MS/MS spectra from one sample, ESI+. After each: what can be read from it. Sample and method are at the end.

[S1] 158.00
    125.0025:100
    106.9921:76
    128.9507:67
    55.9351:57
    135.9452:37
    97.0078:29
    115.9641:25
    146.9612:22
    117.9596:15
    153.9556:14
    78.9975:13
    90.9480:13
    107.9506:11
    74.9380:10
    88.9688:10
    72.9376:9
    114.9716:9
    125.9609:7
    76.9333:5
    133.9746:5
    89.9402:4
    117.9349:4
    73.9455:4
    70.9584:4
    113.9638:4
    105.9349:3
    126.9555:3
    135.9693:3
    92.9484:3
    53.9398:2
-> Likely inorganic or metal-containing ion. It comes off at 195 s.

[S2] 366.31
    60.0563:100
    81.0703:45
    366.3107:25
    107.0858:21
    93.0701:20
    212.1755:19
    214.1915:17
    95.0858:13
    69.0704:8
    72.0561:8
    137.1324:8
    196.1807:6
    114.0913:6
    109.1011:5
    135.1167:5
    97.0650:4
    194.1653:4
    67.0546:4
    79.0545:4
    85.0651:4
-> Low-mass fragments fit 137.1324 C10H17+, 107.0858 C8H11+, 95.0858 C7H11+, 93.0701 C7H9+, 81.0703 C6H9+, 69.0704 C5H9+. No confident formula. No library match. It comes off at 195 s.

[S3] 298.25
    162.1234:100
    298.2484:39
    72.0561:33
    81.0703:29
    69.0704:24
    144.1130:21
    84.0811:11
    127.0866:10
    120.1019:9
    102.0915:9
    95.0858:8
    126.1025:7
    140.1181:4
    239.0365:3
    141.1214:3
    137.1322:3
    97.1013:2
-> Low-mass fragments fit 162.1234 C6H16N3O2+, 144.1130 C6H14N3O+, 126.1025 C6H12N3+, 120.1019 C5H14NO2+, 102.0915 C5H12NO+, 95.0858 C7H11+, 84.0811 C5H10N+, 81.0703 C6H9+, 69.0704 C5H9+. No confident formula. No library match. It comes off at 195 s.

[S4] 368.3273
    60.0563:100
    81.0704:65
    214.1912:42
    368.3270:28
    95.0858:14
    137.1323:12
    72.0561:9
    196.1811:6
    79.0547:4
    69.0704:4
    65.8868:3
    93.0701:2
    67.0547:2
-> Low-mass fragments fit 137.1323 C10H17+, 95.0858 C7H11+, 81.0704 C6H9+. No confident formula. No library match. It comes off at 195 s.

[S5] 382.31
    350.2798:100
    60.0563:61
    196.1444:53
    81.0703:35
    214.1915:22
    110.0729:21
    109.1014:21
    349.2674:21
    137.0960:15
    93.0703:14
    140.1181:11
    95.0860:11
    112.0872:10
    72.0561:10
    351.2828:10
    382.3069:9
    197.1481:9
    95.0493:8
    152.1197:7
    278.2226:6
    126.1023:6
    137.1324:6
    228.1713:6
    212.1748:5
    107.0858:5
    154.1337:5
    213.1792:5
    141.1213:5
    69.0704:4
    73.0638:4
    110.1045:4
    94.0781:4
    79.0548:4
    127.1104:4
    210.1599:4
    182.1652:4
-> Low-mass fragments fit 154.1337 C8H16N3+, 140.1181 C7H14N3+, 137.1324 C10H17+, 126.1023 C6H12N3+, 109.1014 C8H13+, 107.0858 C8H11+, 95.0860 C7H11+, 95.0493 C6H7O+, 93.0703 C7H9+, 81.0703 C6H9+. No confident formula. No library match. It comes off at 196 s.

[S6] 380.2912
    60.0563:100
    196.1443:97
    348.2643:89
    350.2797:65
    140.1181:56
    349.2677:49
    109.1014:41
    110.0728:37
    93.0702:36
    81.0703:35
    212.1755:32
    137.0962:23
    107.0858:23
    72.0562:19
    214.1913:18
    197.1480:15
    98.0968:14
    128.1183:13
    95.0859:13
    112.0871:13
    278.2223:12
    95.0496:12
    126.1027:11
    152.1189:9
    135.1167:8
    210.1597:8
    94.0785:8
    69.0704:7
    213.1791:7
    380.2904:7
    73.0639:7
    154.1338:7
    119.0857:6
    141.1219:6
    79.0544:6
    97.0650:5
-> Low-mass fragments fit 154.1338 C8H16N3+, 140.1181 C7H14N3+, 128.1183 C6H14N3+, 126.1027 C6H12N3+, 119.0857 C9H11+, 112.0871 C5H10N3+, 109.1014 C8H13+, 107.0858 C8H11+, 98.0968 C6H12N+, 97.0650 C6H9O+, 95.0859 C7H11+, 95.0496 C6H7O+, 93.0702 C7H9+, 81.0703 C6H9+, 79.0544 C6H7+, 69.0704 C5H9+. No confident formula. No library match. It comes off at 196 s.

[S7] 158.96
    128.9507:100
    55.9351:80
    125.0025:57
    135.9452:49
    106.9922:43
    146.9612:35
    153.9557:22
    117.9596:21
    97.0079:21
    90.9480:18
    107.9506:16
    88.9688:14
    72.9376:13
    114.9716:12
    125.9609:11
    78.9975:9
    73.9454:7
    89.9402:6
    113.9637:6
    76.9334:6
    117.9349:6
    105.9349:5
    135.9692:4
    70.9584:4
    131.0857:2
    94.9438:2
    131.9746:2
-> Likely inorganic or metal-containing ion. It comes off at 196 s.

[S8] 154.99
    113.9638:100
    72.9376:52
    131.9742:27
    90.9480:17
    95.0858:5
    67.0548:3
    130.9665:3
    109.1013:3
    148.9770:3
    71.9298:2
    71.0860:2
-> Likely inorganic or metal-containing ion. It comes off at 196 s.

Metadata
Species: Euphorbiaceae
Acquired on: Q-Exactive Plus
Preparation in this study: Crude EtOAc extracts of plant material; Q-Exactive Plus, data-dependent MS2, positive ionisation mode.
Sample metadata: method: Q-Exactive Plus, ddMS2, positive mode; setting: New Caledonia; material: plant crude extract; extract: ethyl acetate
Title: New Caledonian Euphorbiaceae part1
